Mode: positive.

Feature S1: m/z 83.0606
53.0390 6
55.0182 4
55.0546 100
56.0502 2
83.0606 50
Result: Ion C4H7N2+, likely [M+H]+ of C4H6N2; structure open. The spectrum may be mixed. RT = 4.6 min Energy setting: 40.

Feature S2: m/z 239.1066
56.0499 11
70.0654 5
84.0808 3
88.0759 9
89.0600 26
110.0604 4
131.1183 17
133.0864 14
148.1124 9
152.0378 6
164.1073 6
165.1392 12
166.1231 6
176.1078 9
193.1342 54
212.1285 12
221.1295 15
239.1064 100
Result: Composition C8H19N2O4S+; not identified further. The spectrum may be mixed. RT = 4.6 min Energy setting: 40.

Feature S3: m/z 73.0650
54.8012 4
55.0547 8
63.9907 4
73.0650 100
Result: Composition C4H9O+; not identified further. A better scan would help confirm this. RT = 4.6 min Energy setting: 40.

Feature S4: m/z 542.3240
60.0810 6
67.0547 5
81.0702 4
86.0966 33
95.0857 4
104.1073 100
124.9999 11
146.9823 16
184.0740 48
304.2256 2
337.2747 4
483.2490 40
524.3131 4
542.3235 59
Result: Likely the lipid LPC 20:5 (C28H48NO7P, [M+H]+). RT = 4.6 min Energy setting: 40.
Peak assignments: 60.0810 C3H10N+; 67.0547 C5H7+; 81.0702 C6H9+; 86.0966 C5H12N+; 104.1073 C5H14NO+; 124.9999 C2H6O4P+; 184.0740 C5H15NO4P+; 337.2747 C21H37O3+; 524.3131 C28H47NO6P+; 542.3235 C28H49NO7P+ precursor

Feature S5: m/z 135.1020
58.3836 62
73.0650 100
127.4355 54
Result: Composition C6H15O3+; not identified further. A better scan would help confirm this. Much of the strong signal is not assigned to this ion. RT = 4.6 min Energy setting: 40.

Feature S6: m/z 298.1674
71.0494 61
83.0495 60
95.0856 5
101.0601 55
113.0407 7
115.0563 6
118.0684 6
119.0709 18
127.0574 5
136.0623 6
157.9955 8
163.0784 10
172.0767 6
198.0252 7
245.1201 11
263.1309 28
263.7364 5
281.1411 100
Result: Losses from the precursor: NH3 to 281.1411, H2O + NH3 to 263.1309. By mass alone: 136.0623 C5H6N5+, 119.0709 C5H11O3+, 83.0495 C5H7O+, 71.0494 C4H7O+. Ranked ion formulas (unconfirmed): C16H20N5O+ (score 0.16, explains 45%). RT = 4.6 min Energy setting: 40.

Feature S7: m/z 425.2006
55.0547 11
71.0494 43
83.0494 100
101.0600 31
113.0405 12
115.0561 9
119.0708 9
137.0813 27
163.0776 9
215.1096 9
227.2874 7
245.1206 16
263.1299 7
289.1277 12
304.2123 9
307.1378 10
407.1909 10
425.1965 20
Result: By mass alone: 137.0813 C5H13O4+, 119.0708 C5H11O3+, 101.0600 C5H9O2+, 83.0494 C5H7O+, 71.0494 C4H7O+, 55.0547 C4H7+. RT = 4.6 min Energy setting: 40.

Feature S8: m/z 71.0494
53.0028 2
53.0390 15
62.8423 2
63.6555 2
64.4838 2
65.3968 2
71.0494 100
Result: Composition C4H7O+; not identified further. Possibly formed in the source. RT = 4.6 min Energy setting: 40.
Peak assignments: 53.0390 C4H5+; 71.0494 C4H7O+ precursor

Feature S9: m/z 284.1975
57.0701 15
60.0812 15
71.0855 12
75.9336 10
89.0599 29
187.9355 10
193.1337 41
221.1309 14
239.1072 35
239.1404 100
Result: Best ion formula, uncertain: C14H26N3O3+. RT = 4.6 min Energy setting: 40.
Peak assignments: 57.0701 C4H9+; 60.0812 C3H10N+; 71.0855 C5H11+; 193.1337 C11H17N2O+; 239.1404 C12H19N2O3+

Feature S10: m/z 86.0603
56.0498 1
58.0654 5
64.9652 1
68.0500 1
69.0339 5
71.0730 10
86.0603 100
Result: Best ion formula, uncertain: C4H8NO+. RT = 4.5 min Energy setting: 40.
Candidates for C4H9NO2 [M+H-H2O]+, with the chance of each: gamma-Aminobutyric acid, NCCCC(=O)O, p=0.30; something else, p=0.70
Peak assignments: 56.0498 C3H6N+; 58.0654 C3H8N+; 68.0500 C4H6N+; 69.0339 C4H5O+; 86.0603 C4H8NO+ precursor

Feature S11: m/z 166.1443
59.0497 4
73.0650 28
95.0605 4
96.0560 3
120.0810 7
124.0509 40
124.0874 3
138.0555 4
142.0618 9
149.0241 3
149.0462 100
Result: Best ion formula, uncertain: C7H20NO3+. This spectrum alone may not be enough to confirm it. The spectrum may be mixed. RT = 4.6 min Energy setting: 40.

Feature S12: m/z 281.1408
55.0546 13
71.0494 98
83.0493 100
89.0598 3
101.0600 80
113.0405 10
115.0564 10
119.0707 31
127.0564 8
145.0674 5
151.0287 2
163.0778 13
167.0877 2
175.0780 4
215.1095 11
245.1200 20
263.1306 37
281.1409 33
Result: Losses from the precursor: H2O to 263.1306, 2 H2O to 245.1200. By mass alone: 119.0707 C5H11O3+, 101.0600 C5H9O2+, 83.0493 C5H7O+, 71.0494 C4H7O+, 55.0546 C4H7+. RT = 4.6 min Energy setting: 40.

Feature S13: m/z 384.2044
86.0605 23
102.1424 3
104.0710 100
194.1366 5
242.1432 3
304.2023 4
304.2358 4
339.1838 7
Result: By mass alone: 104.0710 C4H10NO2+, 86.0605 C4H8NO+. RT = 4.6 min Energy setting: 40.

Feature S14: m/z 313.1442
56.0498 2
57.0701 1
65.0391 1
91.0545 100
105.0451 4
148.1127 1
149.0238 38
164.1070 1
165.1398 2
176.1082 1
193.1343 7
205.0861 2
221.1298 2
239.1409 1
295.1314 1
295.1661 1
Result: Likely Benzyl butyl phthalate, CCCCOC(=O)c1ccccc1C(=O)OCc1ccccc1 or a close isomer (C19H20O4, [M+H]+). Likely class: Benzene and substituted derivatives. RT = 4.6 min Energy setting: 40.
Candidates for C19H20O4 [M+H]+, with the chance of each: Benzyl butyl phthalate, CCCCOC(=O)c1ccccc1C(=O)OCc1ccccc1, p=0.85; something else, p=0.15
Peak assignments: 91.0545 C7H7+; 149.0238 C8H5O3+

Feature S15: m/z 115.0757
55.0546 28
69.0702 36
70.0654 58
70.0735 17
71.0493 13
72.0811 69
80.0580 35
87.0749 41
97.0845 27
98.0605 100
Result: Losses from the precursor: CH2O2 to 69.0702. By mass alone: 71.0493 C4H7O+, 70.0654 C4H8N+, 69.0702 C5H9+, 55.0546 C4H7+. The spectrum may be mixed. RT = 4.5 min Energy setting: 40.

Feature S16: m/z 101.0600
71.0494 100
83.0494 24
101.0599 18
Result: Ion C5H9O2+, likely [M+H]+ of C5H8O2; structure open. A better scan would help confirm this. RT = 4.5 min Energy setting: 40.
Peak assignments: 71.0494 C4H7O+; 83.0494 C5H7O+; 101.0599 C5H9O2+ precursor

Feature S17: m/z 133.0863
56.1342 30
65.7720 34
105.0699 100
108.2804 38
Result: Composition C6H13O3+; not identified further. This ion alone may not settle the call. Much of the strong signal is not assigned to this ion. RT = 4.5 min Energy setting: 40.

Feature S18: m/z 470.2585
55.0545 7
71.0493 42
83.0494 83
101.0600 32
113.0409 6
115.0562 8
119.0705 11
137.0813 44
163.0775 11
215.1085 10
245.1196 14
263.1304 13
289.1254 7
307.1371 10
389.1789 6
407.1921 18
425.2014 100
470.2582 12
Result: Losses from the precursor: C2H7N to 425.2014. By mass alone: 137.0813 C5H13O4+, 119.0705 C5H11O3+, 101.0600 C5H9O2+, 83.0494 C5H7O+, 71.0493 C4H7O+, 55.0545 C4H7+. RT = 4.6 min Energy setting: 40.

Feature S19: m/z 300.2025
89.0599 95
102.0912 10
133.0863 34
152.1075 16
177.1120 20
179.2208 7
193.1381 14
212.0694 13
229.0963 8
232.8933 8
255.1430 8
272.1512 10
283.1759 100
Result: Likely Hexaethylene glycol, OCCOCCOCCOCCOCCOCCO or a close isomer (C12H26O7, [M+NH4]+). RT = 4.5 min Energy setting: 40.
Candidates for C12H26O7 [M+NH4]+, with the chance of each: Hexaethylene glycol, OCCOCCOCCOCCOCCOCCO, p=0.42; something else, p=0.58
Peak assignments: 89.0599 C4H9O2+; 133.0863 C6H13O3+; 152.1075 C9H14NO+; 283.1759 C12H27O7+

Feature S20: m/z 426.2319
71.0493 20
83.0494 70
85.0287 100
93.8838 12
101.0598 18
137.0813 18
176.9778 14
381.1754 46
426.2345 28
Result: Ranked ion formulas (unconfirmed): C22H36NO5S+ (score 0.87, explains 84%). Assuming C22H36NO5S+: fragments: 381.1754 C20H29O5S+, 137.0813 C5H13O4+, 101.0598 C5H9O2+, 85.0287 C4H5O2+, 83.0494 C5H7O+, 71.0493 C4H7O+. RT = 4.6 min Energy setting: 40.

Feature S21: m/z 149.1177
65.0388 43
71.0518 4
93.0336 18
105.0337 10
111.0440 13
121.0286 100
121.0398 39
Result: Best ion formula, uncertain: C7H17O3+. The spectrum may be mixed. RT = 4.6 min Energy setting: 40.

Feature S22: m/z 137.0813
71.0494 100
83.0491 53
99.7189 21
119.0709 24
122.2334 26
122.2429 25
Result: [M+H]+ of C5H12O4, probably Pentaerythritol, OCC(CO)(CO)CO. RT = 4.6 min Energy setting: 40.
Candidates for C5H12O4 [M+H]+, with the chance of each: Pentaerythritol, OCC(CO)(CO)CO, p=0.72; 2-Methylerythritol, CC(O)(CO)C(O)CO, p=0.04; something else, p=0.24
Peak assignments: 71.0494 C4H7O+; 83.0491 C5H7O+; 119.0709 C5H11O3+

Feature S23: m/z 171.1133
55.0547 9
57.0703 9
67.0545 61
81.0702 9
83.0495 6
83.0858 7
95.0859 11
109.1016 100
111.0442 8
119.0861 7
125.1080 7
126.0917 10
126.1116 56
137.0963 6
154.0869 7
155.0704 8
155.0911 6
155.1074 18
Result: Composition C8H15N2O2+; not identified further. RT = 4.6 min Energy setting: 40.

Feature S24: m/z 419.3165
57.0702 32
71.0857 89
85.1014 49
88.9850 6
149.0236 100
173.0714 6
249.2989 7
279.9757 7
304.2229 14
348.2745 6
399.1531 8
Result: Ion C26H43O4+, likely [M+H]+ of C26H42O4; structure open. RT = 4.6 min Energy setting: 40.
Candidates for C26H42O4 [M+H]+, with the chance of each: Diisononyl phthalate, CC(C)CCCCCCOC(=O)c1ccccc1C(=O)OCCCCCCC(C)C, p=0.30; Bis(3,5,5-trimethylhexyl) phthalate, CC(CCOC(=O)c1ccccc1C(=O)OCCC(C)CC(C)(C)C)CC(C)(C)C, p=0.05; bis(2,4-dimethylheptyl) benzene-1,2-dicarboxylate, CCCC(C)CC(C)COC(=O)c1ccccc1C(=O)OCC(C)CC(C)CCC, p=0.03; something else, p=0.62
Peak assignments: 57.0702 C4H9+; 71.0857 C5H11+; 85.1014 C6H13+; 149.0236 C8H5O3+

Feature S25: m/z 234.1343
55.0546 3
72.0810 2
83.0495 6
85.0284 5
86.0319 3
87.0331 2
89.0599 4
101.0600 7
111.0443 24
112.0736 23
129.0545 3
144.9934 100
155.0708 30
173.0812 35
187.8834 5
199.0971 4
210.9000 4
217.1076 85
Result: Composition C10H20NO5+; not identified further. The spectrum may be mixed. RT = 4.6 min Energy setting: 40.
Peak assignments: 83.0495 C5H7O+; 85.0284 C4H5O2+; 101.0600 C5H9O2+; 111.0443 C6H7O2+; 155.0708 C8H11O3+; 173.0812 C8H13O4+; 217.1076 C10H17O5+

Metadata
Acquired on: Thermo Q Exactive HF-X Orbitrap
Sample: run type: pooled QC; method: positive ion data-dependent MS/MS; chromatography: HILIC; SeQuant ZIC- pHILIC (150 x 2.1mm,5um); material: Blood (serum)
Dataset: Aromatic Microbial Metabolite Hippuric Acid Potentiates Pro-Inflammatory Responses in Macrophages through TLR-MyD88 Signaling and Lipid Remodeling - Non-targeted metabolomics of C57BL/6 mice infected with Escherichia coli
